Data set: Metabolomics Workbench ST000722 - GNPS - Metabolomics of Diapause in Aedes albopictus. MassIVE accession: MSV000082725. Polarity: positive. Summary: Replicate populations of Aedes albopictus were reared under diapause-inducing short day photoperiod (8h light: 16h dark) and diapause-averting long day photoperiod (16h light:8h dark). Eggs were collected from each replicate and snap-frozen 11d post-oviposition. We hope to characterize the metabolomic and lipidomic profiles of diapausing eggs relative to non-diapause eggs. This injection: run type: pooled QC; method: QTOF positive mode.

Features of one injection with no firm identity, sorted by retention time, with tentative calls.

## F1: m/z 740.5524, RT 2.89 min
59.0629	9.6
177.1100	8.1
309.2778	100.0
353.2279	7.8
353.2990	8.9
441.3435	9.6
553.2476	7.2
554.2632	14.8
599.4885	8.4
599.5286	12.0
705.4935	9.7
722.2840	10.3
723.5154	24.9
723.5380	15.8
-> Tentative composition C38H78NO12+. Estimated probability 0.61.
Annotated peaks: 309.2778 = C20H37O2+ | 353.2279 = C27H29+ | 599.4885 = C35H67O7+

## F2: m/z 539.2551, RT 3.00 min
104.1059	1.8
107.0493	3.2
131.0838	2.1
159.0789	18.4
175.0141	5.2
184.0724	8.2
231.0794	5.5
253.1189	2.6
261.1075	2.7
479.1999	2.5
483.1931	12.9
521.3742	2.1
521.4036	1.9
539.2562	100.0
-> Precursor loses C4H8 to 483.1931. By mass alone: 104.1059 C5H14NO+.

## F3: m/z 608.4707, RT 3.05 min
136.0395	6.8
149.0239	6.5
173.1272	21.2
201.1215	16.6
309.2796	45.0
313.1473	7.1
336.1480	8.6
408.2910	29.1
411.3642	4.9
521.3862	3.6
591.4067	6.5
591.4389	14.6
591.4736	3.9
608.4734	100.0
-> Tentative composition C32H66NO9+. A better scan would help confirm this.

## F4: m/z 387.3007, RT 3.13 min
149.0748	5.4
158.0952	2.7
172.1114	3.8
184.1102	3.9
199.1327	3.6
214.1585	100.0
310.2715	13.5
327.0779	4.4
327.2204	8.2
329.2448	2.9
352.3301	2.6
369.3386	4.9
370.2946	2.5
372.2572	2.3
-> Tentative formulas, best first: C24H39N2O2+ (58% of fragment height).

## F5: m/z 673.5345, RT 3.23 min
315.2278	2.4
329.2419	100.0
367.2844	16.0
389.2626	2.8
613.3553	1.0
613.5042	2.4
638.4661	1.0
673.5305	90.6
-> Tentative formulas, best first: C37H73N2O8+ (90% of fragment height).

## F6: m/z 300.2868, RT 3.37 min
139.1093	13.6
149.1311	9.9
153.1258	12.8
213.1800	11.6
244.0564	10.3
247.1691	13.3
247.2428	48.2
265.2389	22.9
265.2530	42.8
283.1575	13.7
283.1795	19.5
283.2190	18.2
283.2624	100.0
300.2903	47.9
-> Unassigned.

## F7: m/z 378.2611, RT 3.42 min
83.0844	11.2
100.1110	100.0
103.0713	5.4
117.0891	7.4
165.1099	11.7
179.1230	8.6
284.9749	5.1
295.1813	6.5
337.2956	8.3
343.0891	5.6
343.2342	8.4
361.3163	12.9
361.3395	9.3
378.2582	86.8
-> By mass alone: 100.1110 C6H14N+, 83.0844 C6H11+.

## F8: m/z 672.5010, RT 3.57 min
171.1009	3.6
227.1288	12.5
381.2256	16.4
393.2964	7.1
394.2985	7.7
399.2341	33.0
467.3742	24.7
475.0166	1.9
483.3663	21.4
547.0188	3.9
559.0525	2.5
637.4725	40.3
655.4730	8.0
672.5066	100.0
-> The ion is C37H70NO9+. Class: Glycerolipids. Estimated probability 0.98.
Annotated peaks: 171.1009 = C9H15O3+ | 227.1288 = C12H19O4+ | 393.2964 = C24H41O4+ | 399.2341 = C21H35O7+ | 467.3742 = C28H51O5+ | 483.3663 = C28H51O6+ | 655.4730 = C37H67O9+ (loss of NH3) | 672.5066 = precursor

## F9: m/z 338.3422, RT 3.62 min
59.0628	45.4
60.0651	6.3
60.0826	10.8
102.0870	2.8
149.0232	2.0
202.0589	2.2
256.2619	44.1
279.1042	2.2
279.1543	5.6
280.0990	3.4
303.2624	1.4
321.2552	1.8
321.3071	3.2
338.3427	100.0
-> Tentative composition C22H44NO+. This spectrum alone may not be enough to confirm it.

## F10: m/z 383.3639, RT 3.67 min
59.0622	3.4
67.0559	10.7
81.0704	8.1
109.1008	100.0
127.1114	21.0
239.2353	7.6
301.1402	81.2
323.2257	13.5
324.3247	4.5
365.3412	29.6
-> By mass alone: 109.1008 C8H13+, 81.0704 C6H9+.

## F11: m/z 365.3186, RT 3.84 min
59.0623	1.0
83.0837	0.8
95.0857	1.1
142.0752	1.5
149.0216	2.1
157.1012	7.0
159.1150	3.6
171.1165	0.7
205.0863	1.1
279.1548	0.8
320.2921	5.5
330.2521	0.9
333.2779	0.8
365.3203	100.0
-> By mass alone: 171.1165 C13H15+, 157.1012 C12H13+, 95.0857 C7H11+.

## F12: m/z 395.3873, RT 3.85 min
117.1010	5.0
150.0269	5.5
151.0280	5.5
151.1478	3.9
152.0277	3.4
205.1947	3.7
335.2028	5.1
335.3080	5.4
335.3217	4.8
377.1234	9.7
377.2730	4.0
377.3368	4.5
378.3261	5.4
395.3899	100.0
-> Tentative composition C26H51O2+. A better scan would help confirm this.

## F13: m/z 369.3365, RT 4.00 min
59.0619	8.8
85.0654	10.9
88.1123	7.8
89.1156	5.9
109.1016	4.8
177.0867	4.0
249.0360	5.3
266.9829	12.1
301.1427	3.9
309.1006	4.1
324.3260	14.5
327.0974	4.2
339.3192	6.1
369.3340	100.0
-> By mass alone: 109.1016 C8H13+, 88.1123 C5H14N+, 85.0654 C5H9O+.

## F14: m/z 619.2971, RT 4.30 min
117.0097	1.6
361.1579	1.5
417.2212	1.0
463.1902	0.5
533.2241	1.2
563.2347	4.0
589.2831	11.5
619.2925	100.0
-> Precursor loses CH2O to 589.2831, C4H8 to 563.2347.

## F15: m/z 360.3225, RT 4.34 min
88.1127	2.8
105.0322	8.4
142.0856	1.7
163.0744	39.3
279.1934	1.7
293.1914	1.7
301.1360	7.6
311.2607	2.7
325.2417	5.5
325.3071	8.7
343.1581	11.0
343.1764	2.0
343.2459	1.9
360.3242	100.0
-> Tentative formulas, best first: C19H42N3O3+ (42% of fragment height). By mass alone: 88.1127 C5H14N+.

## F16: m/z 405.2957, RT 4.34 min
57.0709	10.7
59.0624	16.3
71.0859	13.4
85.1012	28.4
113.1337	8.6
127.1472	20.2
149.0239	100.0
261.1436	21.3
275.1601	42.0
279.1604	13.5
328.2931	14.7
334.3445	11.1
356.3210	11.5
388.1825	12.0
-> By mass alone: 127.1472 C9H19+, 85.1012 C6H13+, 71.0859 C5H11+, 57.0709 C4H9+.

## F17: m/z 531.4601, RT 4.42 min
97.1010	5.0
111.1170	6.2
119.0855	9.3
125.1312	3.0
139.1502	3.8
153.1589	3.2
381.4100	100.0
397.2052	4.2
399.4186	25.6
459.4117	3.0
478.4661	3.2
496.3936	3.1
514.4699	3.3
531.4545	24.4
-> Tentative formulas, best first: C31H63O6+ (60% of fragment height). If right, neutral C31H62O6, [M+H]+. Assuming C31H63O6+: assigned ions: 399.4186 C26H55O2+, 381.4100 C26H53O+, 119.0855 C9H11+, 111.1170 C8H15+, 97.1010 C7H13+. Precursor loses C5H8O4 to 399.4186.

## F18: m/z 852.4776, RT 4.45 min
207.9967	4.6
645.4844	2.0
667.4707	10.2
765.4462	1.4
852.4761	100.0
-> Likely formula C46H72NO10P ([M+Na]+, ion C46H72NNaO10P+). Estimated probability 0.79.
Annotated peaks: 207.9967 = C3H8NNaO6P+ | 852.4761 = precursor

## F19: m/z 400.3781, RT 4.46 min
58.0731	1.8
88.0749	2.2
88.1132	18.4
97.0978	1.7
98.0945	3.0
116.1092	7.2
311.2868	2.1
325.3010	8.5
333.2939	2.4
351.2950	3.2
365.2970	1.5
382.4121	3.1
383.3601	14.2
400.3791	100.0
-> The ion is C24H50NO3+. A better scan would help confirm this.

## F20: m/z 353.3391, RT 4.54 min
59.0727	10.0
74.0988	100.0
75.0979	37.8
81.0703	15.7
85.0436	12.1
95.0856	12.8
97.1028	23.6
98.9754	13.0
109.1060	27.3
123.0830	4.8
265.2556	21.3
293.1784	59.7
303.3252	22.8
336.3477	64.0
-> By mass alone: 95.0856 C7H11+, 81.0703 C6H9+.

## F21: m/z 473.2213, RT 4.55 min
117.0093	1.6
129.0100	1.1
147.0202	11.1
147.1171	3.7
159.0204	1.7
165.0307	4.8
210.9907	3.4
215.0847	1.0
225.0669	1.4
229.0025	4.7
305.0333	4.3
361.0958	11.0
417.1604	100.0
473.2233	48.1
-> Tentative formulas, best first: C23H39O6P2+ (100% of fragment height). Precursor loses C4H8 to 417.1604.

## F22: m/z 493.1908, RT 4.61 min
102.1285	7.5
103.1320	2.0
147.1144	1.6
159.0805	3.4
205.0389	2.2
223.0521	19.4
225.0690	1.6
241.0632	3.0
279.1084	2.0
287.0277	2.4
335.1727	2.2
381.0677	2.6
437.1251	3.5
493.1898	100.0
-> Likely formula C25H34O6P2 ([M+H]+, ion C25H35O6P2+). Estimated probability 0.81.
Annotated peaks: 159.0805 = C11H11O+ | 205.0389 = C4H15O5P2+ | 437.1251 = C21H27O6P2+ (loss of C4H8) | 493.1898 = precursor
Structure candidates for C25H34O6P2 [M+H]+, most likely first: CC(C)(C)c1ccccc1OP1OCC2(CO1)COP(Oc1ccccc1C(C)(C)C)OC2 23% | CC(C)(C)c1ccc(OP2OCC3(COP(Oc4ccccc4)OC3)CO2)c(C(C)(C)C)c1 (in silico) 13% | something else 64%

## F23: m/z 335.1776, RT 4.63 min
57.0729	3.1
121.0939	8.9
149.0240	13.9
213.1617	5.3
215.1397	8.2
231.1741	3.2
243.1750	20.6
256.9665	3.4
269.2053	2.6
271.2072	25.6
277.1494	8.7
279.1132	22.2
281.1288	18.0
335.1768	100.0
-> Tentative formulas, best first: C19H28O3P+ (63% of fragment height); C20H28ClO2+ (56% of fragment height). Precursor loses C4H8 to 279.1132.

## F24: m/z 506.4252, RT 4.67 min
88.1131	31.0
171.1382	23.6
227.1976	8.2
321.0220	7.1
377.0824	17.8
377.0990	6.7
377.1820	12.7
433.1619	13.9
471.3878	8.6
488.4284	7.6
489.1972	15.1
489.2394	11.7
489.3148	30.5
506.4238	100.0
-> Precursor loses H2O + NH3 to 471.3878. By mass alone: 88.1131 C5H14N+.

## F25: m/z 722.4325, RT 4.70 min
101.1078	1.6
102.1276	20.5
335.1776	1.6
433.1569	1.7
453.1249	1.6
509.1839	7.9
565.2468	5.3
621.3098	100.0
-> Tentative formulas, best first: C35H64NO14+ (95% of fragment height). By mass alone: 102.1276 C6H16N+.

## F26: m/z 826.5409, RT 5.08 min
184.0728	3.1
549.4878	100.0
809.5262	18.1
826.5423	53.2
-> Likely formula C41H77O13P ([M+NH4]+, ion C41H81NO13P+). Estimated probability 0.78.
Annotated peaks: 549.4878 = C35H65O4+ | 826.5423 = precursor

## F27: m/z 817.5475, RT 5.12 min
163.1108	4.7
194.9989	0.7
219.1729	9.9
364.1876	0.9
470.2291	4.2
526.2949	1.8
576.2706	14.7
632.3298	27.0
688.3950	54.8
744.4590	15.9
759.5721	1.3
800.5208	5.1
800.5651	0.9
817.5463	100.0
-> Tentative composition C48H73N4O7+. A better scan would help confirm this. Estimated probability 0.71.
Annotated peaks: 163.1108 = C11H15O+ | 576.2706 = C32H38N3O7+ | 632.3298 = C36H46N3O7+ | 688.3950 = C40H54N3O7+ | 744.4590 = C44H62N3O7+ (loss of C4H11N) | 800.5208 = C48H70N3O7+ (loss of NH3) | 817.5463 = precursor

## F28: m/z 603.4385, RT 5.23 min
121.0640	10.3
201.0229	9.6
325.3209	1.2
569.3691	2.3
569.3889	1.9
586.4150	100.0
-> Tentative formulas, best first: C32H63N2O6S+ (86% of fragment height).

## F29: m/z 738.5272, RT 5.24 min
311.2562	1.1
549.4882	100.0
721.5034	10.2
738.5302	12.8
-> Tentative composition C38H77NO10P+. Estimated probability 0.68.
Annotated peaks: 549.4882 = C35H65O4+ | 721.5034 = C38H74O10P+ (loss of NH3) | 738.5302 = precursor
